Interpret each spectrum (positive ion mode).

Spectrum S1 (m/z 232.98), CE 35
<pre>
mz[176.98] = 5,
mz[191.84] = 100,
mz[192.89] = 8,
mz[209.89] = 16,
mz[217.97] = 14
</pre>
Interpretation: Likely inorganic or metal-containing ion. This scan alone may not settle the call. It comes off at 510 s.

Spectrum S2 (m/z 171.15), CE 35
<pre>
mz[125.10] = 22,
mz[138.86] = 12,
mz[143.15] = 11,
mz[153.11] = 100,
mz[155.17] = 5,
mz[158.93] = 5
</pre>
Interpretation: Tentative composition C9H19N2O+. This scan alone may not settle the call. It comes off at 510 s.

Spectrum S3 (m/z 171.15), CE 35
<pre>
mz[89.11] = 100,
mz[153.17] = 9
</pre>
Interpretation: Tentative composition C9H19N2O+. This scan alone may not settle the call. It comes off at 513 s.

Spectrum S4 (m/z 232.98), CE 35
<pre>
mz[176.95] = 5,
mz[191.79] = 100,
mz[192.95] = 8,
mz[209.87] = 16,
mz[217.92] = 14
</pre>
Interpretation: Likely inorganic or metal-containing ion. This scan alone may not settle the call. It comes off at 515 s.

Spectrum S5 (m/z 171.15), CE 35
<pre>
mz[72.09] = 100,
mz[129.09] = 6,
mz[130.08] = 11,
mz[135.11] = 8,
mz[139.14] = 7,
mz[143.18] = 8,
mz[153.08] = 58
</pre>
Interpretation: Tentative composition C9H19N2O+. This scan alone may not settle the call. It comes off at 516 s.

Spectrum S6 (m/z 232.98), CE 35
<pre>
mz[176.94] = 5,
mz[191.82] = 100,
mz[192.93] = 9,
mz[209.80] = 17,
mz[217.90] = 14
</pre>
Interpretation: Likely inorganic or metal-containing ion. It comes off at 518 s.

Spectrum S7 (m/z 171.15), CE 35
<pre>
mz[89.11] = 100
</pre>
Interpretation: Tentative composition C9H19N2O+. This scan alone may not settle the call. It comes off at 518 s.

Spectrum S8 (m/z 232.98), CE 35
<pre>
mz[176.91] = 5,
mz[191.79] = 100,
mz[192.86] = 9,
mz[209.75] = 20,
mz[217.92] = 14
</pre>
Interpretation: Likely inorganic or metal-containing ion. This scan alone may not settle the call. It comes off at 520 s.

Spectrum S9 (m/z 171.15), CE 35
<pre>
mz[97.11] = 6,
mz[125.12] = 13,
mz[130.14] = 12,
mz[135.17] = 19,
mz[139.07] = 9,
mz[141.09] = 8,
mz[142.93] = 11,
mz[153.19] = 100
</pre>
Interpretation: Tentative composition C9H19N2O+. This scan alone may not settle the call. It comes off at 521 s.

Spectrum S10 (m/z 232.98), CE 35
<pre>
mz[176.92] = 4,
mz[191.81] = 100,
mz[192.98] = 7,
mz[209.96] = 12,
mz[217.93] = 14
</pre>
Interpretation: Likely inorganic or metal-containing ion. It comes off at 523 s.

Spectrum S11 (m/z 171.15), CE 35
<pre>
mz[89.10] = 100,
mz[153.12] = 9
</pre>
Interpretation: Tentative composition C9H19N2O+. This scan alone may not settle the call. It comes off at 524 s.

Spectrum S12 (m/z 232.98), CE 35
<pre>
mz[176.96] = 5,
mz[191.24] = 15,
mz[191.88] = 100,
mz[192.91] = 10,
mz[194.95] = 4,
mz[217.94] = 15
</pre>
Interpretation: Likely inorganic or metal-containing ion. It comes off at 526 s.

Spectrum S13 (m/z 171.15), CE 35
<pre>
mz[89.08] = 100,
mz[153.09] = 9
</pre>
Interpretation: Tentative composition C9H19N2O+. This scan alone may not settle the call. It comes off at 526 s.

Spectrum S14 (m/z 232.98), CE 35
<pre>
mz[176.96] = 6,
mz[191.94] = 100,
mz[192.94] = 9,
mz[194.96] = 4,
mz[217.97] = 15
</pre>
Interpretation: Likely inorganic or metal-containing ion. It comes off at 528 s.

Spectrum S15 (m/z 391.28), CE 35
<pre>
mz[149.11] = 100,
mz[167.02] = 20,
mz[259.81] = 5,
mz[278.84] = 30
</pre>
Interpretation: Tentative composition C24H39O4+. This scan alone may not settle the call. It comes off at 529 s.

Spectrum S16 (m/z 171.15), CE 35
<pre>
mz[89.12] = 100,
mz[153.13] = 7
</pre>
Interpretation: Tentative composition C9H19N2O+. This scan alone may not settle the call. It comes off at 529 s.

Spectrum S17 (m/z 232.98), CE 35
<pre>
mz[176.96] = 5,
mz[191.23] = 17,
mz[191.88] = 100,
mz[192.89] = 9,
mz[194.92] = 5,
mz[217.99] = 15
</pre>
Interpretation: Likely inorganic or metal-containing ion. This scan alone may not settle the call. It comes off at 531 s.

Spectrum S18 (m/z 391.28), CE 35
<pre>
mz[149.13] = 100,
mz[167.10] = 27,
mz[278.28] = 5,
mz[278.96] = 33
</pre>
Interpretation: Tentative composition C24H39O4+. This scan alone may not settle the call. It comes off at 532 s.

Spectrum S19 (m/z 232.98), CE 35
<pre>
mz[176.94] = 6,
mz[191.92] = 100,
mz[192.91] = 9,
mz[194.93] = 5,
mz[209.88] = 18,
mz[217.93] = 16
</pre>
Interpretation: Likely inorganic or metal-containing ion. It comes off at 534 s.

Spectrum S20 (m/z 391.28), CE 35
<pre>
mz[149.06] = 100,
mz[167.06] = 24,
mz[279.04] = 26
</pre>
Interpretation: Tentative composition C24H39O4+. This scan alone may not settle the call. It comes off at 534 s.

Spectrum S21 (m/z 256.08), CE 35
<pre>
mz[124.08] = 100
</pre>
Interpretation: Tentative composition C11H14NO6+. It comes off at 535 s.

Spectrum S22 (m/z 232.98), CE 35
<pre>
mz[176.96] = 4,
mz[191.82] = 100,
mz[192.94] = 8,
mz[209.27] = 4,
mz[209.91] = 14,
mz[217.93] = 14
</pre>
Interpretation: Likely inorganic or metal-containing ion. It comes off at 536 s.

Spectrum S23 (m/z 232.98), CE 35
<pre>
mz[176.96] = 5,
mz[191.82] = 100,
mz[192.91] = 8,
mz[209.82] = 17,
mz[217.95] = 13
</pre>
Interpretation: Likely inorganic or metal-containing ion. It comes off at 539 s.

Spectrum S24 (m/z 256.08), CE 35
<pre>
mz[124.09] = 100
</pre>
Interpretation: Tentative composition C11H14NO6+. This scan alone may not settle the call. It comes off at 540 s.

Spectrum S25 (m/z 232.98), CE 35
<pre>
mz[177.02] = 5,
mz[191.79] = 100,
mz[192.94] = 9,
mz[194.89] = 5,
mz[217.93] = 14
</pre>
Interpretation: Likely inorganic or metal-containing ion. This scan alone may not settle the call. It comes off at 542 s.

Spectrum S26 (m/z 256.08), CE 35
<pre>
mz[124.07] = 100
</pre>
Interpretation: Tentative composition C11H14NO6+. This scan alone may not settle the call. It comes off at 542 s.

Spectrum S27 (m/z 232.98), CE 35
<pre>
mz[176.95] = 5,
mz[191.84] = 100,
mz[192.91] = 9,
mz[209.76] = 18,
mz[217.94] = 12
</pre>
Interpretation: Likely inorganic or metal-containing ion. This scan alone may not settle the call. It comes off at 544 s.

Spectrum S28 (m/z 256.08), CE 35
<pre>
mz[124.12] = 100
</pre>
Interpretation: Tentative composition C11H14NO6+. This scan alone may not settle the call. It comes off at 546 s.

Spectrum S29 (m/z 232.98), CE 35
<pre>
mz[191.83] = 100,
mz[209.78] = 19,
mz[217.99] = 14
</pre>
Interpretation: Likely inorganic or metal-containing ion. It comes off at 548 s.

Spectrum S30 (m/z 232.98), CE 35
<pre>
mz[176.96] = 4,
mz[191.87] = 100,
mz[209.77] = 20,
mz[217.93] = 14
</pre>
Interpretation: Likely inorganic or metal-containing ion. It comes off at 550 s.

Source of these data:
Listed for the study as a whole: Physcomitrium patens, blank sample
Instrument: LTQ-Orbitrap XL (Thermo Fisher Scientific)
Sample: tissue: gametophore; treatment: 18O treatment; organism: Physcomitrium patens; strain: Gransden
Study: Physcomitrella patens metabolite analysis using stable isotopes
